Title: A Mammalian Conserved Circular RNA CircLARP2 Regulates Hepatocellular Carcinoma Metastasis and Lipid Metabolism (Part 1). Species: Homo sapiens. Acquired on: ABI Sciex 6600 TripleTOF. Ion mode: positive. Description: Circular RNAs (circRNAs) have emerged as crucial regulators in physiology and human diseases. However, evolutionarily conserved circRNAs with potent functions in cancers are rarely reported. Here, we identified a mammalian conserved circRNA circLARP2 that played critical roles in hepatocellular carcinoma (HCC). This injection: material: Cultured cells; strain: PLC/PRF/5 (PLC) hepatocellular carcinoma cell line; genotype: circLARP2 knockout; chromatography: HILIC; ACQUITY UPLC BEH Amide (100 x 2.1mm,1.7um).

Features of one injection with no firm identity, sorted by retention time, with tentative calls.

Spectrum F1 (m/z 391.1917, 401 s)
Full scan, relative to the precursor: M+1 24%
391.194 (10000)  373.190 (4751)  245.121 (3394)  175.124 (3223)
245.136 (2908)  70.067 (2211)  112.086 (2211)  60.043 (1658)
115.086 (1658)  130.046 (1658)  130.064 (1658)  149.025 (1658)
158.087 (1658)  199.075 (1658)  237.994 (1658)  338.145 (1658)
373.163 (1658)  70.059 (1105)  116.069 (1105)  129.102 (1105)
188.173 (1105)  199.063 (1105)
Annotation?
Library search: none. No formula scored well. Neutral losses: C6H10O4 to 245.136. Fragments with one fitting formula: 116.069 C5H10NO2+, 115.086 C5H11N2O+.

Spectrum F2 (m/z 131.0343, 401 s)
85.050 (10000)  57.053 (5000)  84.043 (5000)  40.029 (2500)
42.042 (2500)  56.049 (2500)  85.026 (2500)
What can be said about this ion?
Tentative composition C5H7O4+. Another ion of the same compound would help confirm this. Much of the strong signal is not assigned to this ion. The spectrum may be mixed.

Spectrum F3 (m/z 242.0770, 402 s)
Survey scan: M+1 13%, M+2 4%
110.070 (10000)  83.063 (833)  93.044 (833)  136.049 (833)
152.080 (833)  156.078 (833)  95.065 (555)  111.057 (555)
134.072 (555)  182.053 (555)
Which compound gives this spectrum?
Likely formula C9H11N3O5 ([M+H]+, ion C9H12N3O5+). Estimated probability 0.73.
Fragment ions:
156.078 = C6H10N3O2+ loss of C3H2O3
136.049 = C6H6N3O+
134.072 = C7H8N3+
110.070 = C5H8N3+
93.044 = C5H5N2+

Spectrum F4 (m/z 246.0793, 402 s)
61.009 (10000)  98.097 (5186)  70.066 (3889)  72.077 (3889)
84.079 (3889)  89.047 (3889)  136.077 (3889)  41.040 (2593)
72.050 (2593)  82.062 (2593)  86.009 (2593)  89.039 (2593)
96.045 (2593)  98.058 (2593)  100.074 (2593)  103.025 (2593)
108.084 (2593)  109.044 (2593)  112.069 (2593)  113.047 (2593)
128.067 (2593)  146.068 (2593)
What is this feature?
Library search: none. No formula scored well. Fragments with one fitting formula: 98.097 C6H12N+, 89.039 C7H5+, 84.079 C5H10N+, 70.066 C4H8N+, 41.040 C3H5+. Possible markers: 84.079 (lysine or pipecolate immonium), 70.066 (proline immonium).

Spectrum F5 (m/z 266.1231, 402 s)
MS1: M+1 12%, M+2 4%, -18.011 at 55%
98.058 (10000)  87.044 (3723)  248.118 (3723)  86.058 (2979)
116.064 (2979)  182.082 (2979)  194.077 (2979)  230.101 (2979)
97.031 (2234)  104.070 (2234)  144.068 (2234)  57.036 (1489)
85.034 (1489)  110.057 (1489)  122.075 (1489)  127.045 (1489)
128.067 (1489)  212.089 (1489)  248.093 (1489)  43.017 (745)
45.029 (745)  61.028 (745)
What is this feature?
Tentative composition C10H20NO7+.

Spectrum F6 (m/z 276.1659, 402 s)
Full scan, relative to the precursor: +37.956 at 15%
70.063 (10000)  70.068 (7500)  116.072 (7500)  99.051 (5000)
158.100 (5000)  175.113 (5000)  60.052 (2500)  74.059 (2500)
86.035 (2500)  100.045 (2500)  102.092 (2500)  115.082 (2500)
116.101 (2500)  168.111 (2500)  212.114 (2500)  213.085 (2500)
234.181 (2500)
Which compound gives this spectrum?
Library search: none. No formula scored well. Fragments with one fitting formula: 116.072 C5H10NO2+, 102.092 C5H12NO+, 74.059 C3H8NO+.

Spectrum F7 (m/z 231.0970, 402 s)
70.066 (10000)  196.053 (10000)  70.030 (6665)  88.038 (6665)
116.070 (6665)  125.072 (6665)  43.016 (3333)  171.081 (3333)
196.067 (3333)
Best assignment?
Likely formula C9H14N2O5 ([M+H]+, ion C9H15N2O5+). Estimated probability 0.85.
Fragment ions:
125.072 = C6H9N2O+
116.070 = C5H10NO2+
88.038 = C3H6NO2+
70.066 = C4H8N+
Candidates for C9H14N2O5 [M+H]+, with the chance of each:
43% Aspartyl-proline, NC(CC(=O)O)C(=O)N1CCCC1C(=O)O
57% not listed

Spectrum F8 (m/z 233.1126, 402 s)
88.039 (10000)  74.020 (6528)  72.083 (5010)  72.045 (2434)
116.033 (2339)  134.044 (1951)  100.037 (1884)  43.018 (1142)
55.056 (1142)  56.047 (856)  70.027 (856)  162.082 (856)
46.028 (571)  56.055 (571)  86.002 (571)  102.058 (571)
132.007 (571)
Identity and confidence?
Likely formula C9H16N2O5 ([M+H]+, ion C9H17N2O5+). Likely class: Carboxylic acids and derivatives. Estimated probability 0.85. The spectrum may be mixed.
Fragment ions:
134.044 = C4H8NO4+ loss of C5H9NO
116.033 = C4H6NO3+
88.039 = C3H6NO2+
72.045 = C3H6NO+
46.028 = CH4NO+
43.018 = C2H3O+
